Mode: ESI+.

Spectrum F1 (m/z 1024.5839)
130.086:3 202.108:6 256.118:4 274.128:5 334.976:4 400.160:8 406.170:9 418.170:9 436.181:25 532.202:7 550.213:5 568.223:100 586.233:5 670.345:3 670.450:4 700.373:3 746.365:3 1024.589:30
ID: [M+H-H2O]+ of C53H87NO19; a weak lead is Tylvalosin, CCC1OC(=O)CC(OC(C)=O)C(C)C(OC2OC(C)C(OC3CC(C)(O)C(OC(=O)CC(C)C)C(C)O3)C(N(C)C)C2O)C(CC=O)CC(C)C(=O)C=CC(C)=CC1COC1OC(C)C(O)C(OC)C1OC or something close to it. Confidence 0.63. RT 363 s.
Peaks:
m/z 1024.589 C53H86NO18+ precursor
m/z 586.233 C23H40NO16+
m/z 568.223 C23H38NO15+
m/z 436.181 C18H30NO11+
m/z 418.170 C18H28NO10+
m/z 406.170 C17H28NO10+
m/z 400.160 C18H26NO9+
m/z 274.128 C12H20NO6+
m/z 256.118 C12H18NO5+
m/z 202.108 C9H16NO4+
Structure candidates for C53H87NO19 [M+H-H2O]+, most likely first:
Tylvalosin, CCC1OC(=O)CC(OC(C)=O)C(C)C(OC2OC(C)C(OC3CC(C)(O)C(OC(=O)CC(C)C)C(C)O3)C(N(C)C)C2O)C(CC=O)CC(C)C(=O)C=CC(C)=CC1COC1OC(C)C(O)C(OC)C1OC: 21%
something else: 79%

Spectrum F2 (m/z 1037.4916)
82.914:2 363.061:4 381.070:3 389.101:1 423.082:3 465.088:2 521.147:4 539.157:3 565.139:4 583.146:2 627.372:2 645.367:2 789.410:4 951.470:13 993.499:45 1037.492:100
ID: Best ion formula, uncertain: C50H78NaO21+. Confidence 0.70. RT 405 s.
Peaks:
m/z 1037.492 C50H78NaO21+ precursor
m/z 993.499 C49H78NaO19+ loss of CO2
m/z 645.367 C29H57O15+

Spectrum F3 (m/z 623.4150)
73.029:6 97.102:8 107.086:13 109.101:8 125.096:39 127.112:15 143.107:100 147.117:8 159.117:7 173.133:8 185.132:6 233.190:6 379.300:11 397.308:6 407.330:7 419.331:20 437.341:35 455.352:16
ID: [M+H]+ of C35H58O9; a weak lead is CC(C)(O)C1CCC(C)(C2C(O)CC3(C)C4CC(O)C5C(C)(C)C(OC6OCC(O)C(O)C6O)CCC56CC46CCC23C)O1 or something close to it. Confidence 0.51. RT 365 s.
Peaks:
m/z 455.352 C30H47O3+
m/z 233.190 C16H25O+
m/z 185.132 C14H17+
m/z 143.107 C8H15O2+
m/z 127.112 C8H15O+
m/z 125.096 C8H13O+
m/z 109.101 C8H13+
m/z 107.086 C8H11+
m/z 97.102 C7H13+
m/z 73.029 C3H5O2+

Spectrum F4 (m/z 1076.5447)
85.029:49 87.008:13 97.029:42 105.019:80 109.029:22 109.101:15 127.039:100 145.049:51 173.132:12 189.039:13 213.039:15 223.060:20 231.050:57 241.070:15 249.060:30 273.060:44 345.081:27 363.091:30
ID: Low-mass fragments fit 109.101 C8H13+, 109.029 C6H5O2+, 105.019 C3H5O4+, 97.029 C5H5O2+, 87.008 C3H3O3+, 85.029 C4H5O2+. RT 367 s.

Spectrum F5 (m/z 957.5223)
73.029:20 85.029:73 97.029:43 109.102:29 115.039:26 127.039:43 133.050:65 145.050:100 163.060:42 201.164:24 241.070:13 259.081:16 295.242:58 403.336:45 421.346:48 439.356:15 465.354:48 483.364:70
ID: Best ion formula, uncertain: C48H78NO18+. The selected precursor is its M+1 isotope peak. Confidence 0.68. RT 409 s.

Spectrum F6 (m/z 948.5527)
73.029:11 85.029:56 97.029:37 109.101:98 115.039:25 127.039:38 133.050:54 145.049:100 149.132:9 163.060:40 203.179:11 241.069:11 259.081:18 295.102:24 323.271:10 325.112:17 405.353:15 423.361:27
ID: Ion C47H82NO18+, likely [M+NH4]+ of C47H78O18; structure open. Confidence 0.71. RT 392 s.
Peaks:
m/z 423.361 C30H47O+
m/z 405.353 C30H45+
m/z 325.112 C12H21O10+
m/z 295.102 C11H19O9+
m/z 259.081 C11H15O7+
m/z 203.179 C15H23+
m/z 163.060 C6H11O5+
m/z 149.132 C11H17+
m/z 133.050 C5H9O4+
m/z 115.039 C5H7O3+
m/z 109.101 C8H13+
m/z 97.029 C5H5O2+
m/z 85.029 C4H5O2+
m/z 73.029 C3H5O2+

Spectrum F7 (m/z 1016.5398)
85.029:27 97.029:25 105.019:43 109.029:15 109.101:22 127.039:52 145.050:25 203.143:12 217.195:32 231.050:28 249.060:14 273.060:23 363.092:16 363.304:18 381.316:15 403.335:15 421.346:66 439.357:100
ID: Best ion formula, uncertain: C50H82NO20+. Confidence 0.86. RT 361 s.
Peaks:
m/z 439.357 C30H47O2+
m/z 421.346 C30H45O+
m/z 403.335 C30H43+
m/z 381.316 C27H41O+
m/z 363.304 C27H39+
m/z 363.092 C14H19O11+
m/z 273.060 C11H13O8+
m/z 249.060 C9H13O8+
m/z 231.050 C9H11O7+
m/z 217.195 C16H25+
m/z 203.143 C14H19O+
m/z 109.101 C8H13+
m/z 109.029 C6H5O2+
m/z 105.019 C3H5O4+
m/z 97.029 C5H5O2+
m/z 85.029 C4H5O2+

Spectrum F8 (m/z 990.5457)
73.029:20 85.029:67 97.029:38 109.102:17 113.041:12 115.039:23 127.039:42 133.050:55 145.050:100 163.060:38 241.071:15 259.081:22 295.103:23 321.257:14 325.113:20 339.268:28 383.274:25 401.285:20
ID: Low-mass fragments fit 133.050 C5H9O4+, 115.039 C5H7O3+, 109.102 C8H13+, 97.029 C5H5O2+, 85.029 C4H5O2+, 73.029 C3H5O2+. RT 356 s.

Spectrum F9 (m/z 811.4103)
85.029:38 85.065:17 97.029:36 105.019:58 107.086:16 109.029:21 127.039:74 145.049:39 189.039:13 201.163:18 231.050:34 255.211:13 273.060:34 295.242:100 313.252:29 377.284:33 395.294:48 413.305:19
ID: Best ion formula, uncertain: C41H63O16+. Confidence 0.79. RT 380 s.
Peaks:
m/z 413.305 C27H41O3+
m/z 395.294 C27H39O2+
m/z 377.284 C27H37O+
m/z 313.252 C22H33O+
m/z 295.242 C22H31+
m/z 273.060 C11H13O8+
m/z 255.211 C19H27+
m/z 231.050 C9H11O7+
m/z 189.039 C7H9O6+
m/z 109.029 C6H5O2+
m/z 107.086 C8H11+
m/z 105.019 C3H5O4+
m/z 97.029 C5H5O2+
m/z 85.065 C5H9O+
m/z 85.029 C4H5O2+

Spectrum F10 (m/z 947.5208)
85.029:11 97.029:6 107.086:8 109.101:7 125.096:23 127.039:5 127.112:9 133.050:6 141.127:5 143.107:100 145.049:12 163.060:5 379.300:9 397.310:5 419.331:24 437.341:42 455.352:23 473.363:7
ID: [M+H]+ of C47H78O19; a weak lead is Astragaloside VI, CC(C)(O)C1CCC(C)(C2C(O)CC3(C)C4CC(OC5OC(CO)C(O)C(O)C5O)C5C(C)(C)C(OC6OCC(O)C(O)C6OC6OC(CO)C(O)C(O)C6O)CCC56CC46CCC23C)O1 or something close to it. Confidence 0.51. RT 365 s.
Peaks:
m/z 473.363 C30H49O4+
m/z 455.352 C30H47O3+
m/z 437.341 C30H45O2+
m/z 419.331 C30H43O+
m/z 397.310 C27H41O2+
m/z 379.300 C27H39O+
m/z 163.060 C6H11O5+
m/z 143.107 C8H15O2+
m/z 141.127 C9H17O+
m/z 133.050 C5H9O4+
m/z 127.112 C8H15O+
m/z 125.096 C8H13O+
m/z 109.101 C8H13+
m/z 107.086 C8H11+
m/z 97.029 C5H5O2+
m/z 85.029 C4H5O2+

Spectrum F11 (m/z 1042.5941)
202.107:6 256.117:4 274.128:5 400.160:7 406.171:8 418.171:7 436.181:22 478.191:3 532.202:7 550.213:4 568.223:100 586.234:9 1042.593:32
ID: Ion C53H88NO19+, likely [M+H]+ of C53H87NO19; structure open. Much of the strong signal is not assigned to this ion. RT 362 s.

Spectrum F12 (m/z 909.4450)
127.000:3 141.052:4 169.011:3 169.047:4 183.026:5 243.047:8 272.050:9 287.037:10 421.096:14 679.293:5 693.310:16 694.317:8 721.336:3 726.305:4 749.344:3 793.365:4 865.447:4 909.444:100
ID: Best ion formula, uncertain: C44H70NaO18+. Confidence 0.58. RT 363 s.
Peaks:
m/z 909.444 C44H70NaO18+ precursor
m/z 793.365 C38H58NaO16+
m/z 726.305 C33H51NaO16+•
m/z 694.317 C33H51NaO14+•
m/z 679.293 C32H48NaO14+
m/z 421.096 C14H22NaO13+
m/z 287.037 C9H12NaO9+
m/z 243.047 C8H12NaO7+
m/z 183.026 C6H8NaO5+
m/z 169.047 C6H10NaO4+
m/z 169.011 C5H6NaO5+
m/z 141.052 C5H10NaO3+
m/z 127.000 C3H4NaO4+

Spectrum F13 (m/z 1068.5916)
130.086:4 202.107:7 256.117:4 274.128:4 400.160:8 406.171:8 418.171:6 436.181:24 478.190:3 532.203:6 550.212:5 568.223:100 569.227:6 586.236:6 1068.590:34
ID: Best ion formula, uncertain: C51H90NO22+. This ion alone may not settle the call. Much of the strong signal is not assigned to this ion. RT 370 s.

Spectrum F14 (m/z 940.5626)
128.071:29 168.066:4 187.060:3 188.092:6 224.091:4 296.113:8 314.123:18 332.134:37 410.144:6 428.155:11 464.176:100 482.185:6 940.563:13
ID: Best ion formula, uncertain: C49H82NO16+. Confidence 0.51. RT 360 s.
Peaks:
m/z 940.563 C49H82NO16+ precursor
m/z 464.176 C19H30NO12+
m/z 428.155 C19H26NO10+
m/z 410.144 C19H24NO9+
m/z 332.134 C14H22NO8+
m/z 314.123 C14H20NO7+
m/z 296.113 C14H18NO6+
m/z 224.091 C11H14NO4+
m/z 188.092 C8H14NO4+
m/z 168.066 C8H10NO3+
m/z 128.071 C6H10NO2+

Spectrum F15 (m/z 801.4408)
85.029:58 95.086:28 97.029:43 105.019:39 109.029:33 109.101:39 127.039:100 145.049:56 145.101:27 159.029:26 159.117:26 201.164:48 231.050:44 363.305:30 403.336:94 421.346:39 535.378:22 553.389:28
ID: Low-mass fragments fit 109.101 C8H13+, 109.029 C6H5O2+, 105.019 C3H5O4+, 97.029 C5H5O2+, 95.086 C7H11+, 85.029 C4H5O2+. RT 406 s.

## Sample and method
Species: Thalictrum dioicum
Acquired on: Orbitrap Fusion
Setting: botanical garden, adult live plants
Material: leaf
Study: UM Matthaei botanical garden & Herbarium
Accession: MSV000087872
